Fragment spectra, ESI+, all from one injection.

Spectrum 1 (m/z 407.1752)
++++ (above 50% of base peak): 126.056
+++ (20-50%): 253.980 / 204.098 [C7H14N3O4+] / 187.074 / 170.042 / 145.053 / 87.056 [C3H7N2O+]
++ (5-20%): 124.048 / 96.043 / 84.042
-> Ion formula probably C15H27N4O9+. Observed at 6.7 min.
Ranked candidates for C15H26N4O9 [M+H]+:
- CC(=O)NC1C(NC(=O)CC(N)C(=O)NC(C)C(=O)O)OC(CO)C(O)C1O (in silico) 0.08
- CC(=O)NC1C(NC(=O)CC(NC(=O)C(C)N)C(=O)O)OC(CO)C(O)C1O (in silico) 0.06
- CC(=O)NC1C(NC(=O)CC(NCN)C(=O)CC(=O)O)OC(CO)C(O)C1O 0.05
- none of these 0.81

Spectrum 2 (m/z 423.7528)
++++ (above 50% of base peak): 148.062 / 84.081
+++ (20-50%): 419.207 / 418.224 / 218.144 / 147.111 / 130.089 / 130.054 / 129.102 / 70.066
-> Fragments with one fitting formula: 147.111 C6H15N2O2+, 84.081 C5H10N+, 70.066 C4H8N+. Formula: undetermined. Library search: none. The spectrum may be mixed. Observed at 6.7 min.

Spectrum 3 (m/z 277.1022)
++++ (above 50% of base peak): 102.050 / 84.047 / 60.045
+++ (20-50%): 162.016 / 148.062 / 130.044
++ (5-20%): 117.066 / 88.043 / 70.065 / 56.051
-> Fragments with one fitting formula: 70.065 C4H8N+, 60.045 C2H6NO+. Formula: undetermined. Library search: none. Observed at 6.7 min.

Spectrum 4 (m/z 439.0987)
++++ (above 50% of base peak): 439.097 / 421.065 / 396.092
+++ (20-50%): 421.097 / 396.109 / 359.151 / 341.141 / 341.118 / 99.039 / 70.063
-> Ion formula probably C17H20N4O8P+. Observed at 6.8 min.

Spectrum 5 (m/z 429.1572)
++++ (above 50% of base peak): 429.160 [C15H26N4NaO9+ precursor]
+++ (20-50%): 309.118
++ (5-20%): 358.124 / 243.094 / 226.073 / 225.091 / 123.053 [C4H8N2NaO+]
+ (below 5%): 220.072 / 209.053 / 143.024
-> Ion formula probably C15H26N4NaO9+. Another ion of the same compound would help confirm this. Observed at 6.7 min.

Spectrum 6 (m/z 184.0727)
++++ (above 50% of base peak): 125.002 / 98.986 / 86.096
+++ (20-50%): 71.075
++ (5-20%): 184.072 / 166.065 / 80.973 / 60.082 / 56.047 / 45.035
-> Ion formula C5H15NO4P+; adduct and structure open. This scan alone may not settle the call. Observed at 6.7 min.

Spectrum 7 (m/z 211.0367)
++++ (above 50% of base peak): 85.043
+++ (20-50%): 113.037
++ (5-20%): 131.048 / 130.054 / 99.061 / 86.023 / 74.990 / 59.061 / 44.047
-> Fragments with one fitting formula: 86.023 C3H4NO2+. Formula: undetermined. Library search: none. Observed at 6.8 min.

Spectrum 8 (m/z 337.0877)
++++ (above 50% of base peak): 98.984 [H4O4P+]
+++ (20-50%): 173.022 [C3H10O6P+] / 69.037
-> Ion C9H22O11P+, likely [M+H]+ of C9H21O11P; structure open. Observed at 6.8 min.
Ranked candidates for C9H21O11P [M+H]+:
- O=P(O)(OCC(O)CO)OCC(O)C(O)C(O)C(O)CO (in silico) 0.17
- none of these 0.83

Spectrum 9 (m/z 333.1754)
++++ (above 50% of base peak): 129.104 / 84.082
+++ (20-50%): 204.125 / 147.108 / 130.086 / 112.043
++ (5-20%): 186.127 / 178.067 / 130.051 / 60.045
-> Fragments with one fitting formula: 84.082 C5H10N+, 60.045 C2H6NO+. Formula: undetermined. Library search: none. Observed at 6.8 min.

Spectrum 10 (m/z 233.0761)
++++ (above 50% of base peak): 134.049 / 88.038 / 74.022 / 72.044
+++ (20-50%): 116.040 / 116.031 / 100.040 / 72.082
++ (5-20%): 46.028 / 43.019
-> Ion C8H13N2O6+, likely [M+H]+ of C8H12N2O6; structure open. Observed at 6.7 min.

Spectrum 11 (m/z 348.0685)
++++ (above 50% of base peak): 136.058
+++ (20-50%): 97.027
++ (5-20%): 162.073 / 83.059 [C4H7N2+] / 70.067
-> Tentatively adenosine 5'-monophosphate, Nc1ncnc2c1ncn2C1OC(COP(=O)(O)O)C(O)C1O or a related isomer (C10H14N5O7P, [M+H]+). Observed at 6.8 min.
Ranked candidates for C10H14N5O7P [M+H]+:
- adenosine 5'-monophosphate, Nc1ncnc2c1ncn2C1OC(COP(=O)(O)O)C(O)C1O 0.47
- 2'-Deoxyguanosine 5'-monophosphate, Nc1nc(O)c2ncn(C3CC(O)C(COP(=O)(O)O)O3)c2n1 0.14
- 3'-AMP, Nc1ncnc2c1ncn2C1OC(CO)C(OP(=O)(O)O)C1O 0.07
- 2'-Adenylic acid, Nc1ncnc2c1ncn2C1OC(CO)C(O)C1OP(=O)(O)O 0.05
- N=c1ncn(C2OC(COP(=O)(O)O)C(O)C2O)c2nc[nH]c12 0.03
- none of these 0.24

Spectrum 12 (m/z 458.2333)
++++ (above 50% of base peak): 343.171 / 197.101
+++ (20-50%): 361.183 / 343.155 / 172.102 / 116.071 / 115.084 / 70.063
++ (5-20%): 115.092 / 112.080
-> Fragments with one fitting formula: 116.071 C5H10NO2+. Formula: undetermined. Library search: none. Observed at 6.7 min.

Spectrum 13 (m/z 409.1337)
++++ (above 50% of base peak): 226.070 [C10H12NO5+]
+++ (20-50%): 146.982 [C2H5NaO4P+]
++ (5-20%): 409.135 [C13H27N2NaO9P+ precursor] / 350.054 / 86.096 [C5H12N+]
+ (below 5%): 206.056 / 206.044 / 143.025
-> Ion C13H27N2NaO9P+, likely [M+Na]+ of C13H27N2O9P; structure open. Observed at 6.7 min.
Ranked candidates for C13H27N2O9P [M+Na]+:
- CC(=O)NC1C(OP(=O)([O-])OCC[N+](C)(C)C)OC(CO)C(O)C1O (in silico) 0.15
- none of these 0.85

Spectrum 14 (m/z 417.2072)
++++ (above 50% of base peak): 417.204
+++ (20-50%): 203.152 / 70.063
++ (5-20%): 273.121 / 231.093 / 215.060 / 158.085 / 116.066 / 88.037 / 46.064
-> Fragments with one fitting formula: 46.064 C2H8N+. Formula: undetermined. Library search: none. Observed at 6.7 min.

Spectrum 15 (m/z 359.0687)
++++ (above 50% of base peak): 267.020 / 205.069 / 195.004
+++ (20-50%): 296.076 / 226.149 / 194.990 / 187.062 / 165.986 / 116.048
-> Ion C9H21NaO11P+, likely [M+Na]+ of C9H21O11P; structure open. Another ion of the same compound would help confirm this. Observed at 6.8 min.

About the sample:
Sample origin: Homo sapiens
Acquired on: ABI Sciex 6600 TripleTOF
Material: Cultured cells
Strain: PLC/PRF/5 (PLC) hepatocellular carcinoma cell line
Genotype: wild type
Sample: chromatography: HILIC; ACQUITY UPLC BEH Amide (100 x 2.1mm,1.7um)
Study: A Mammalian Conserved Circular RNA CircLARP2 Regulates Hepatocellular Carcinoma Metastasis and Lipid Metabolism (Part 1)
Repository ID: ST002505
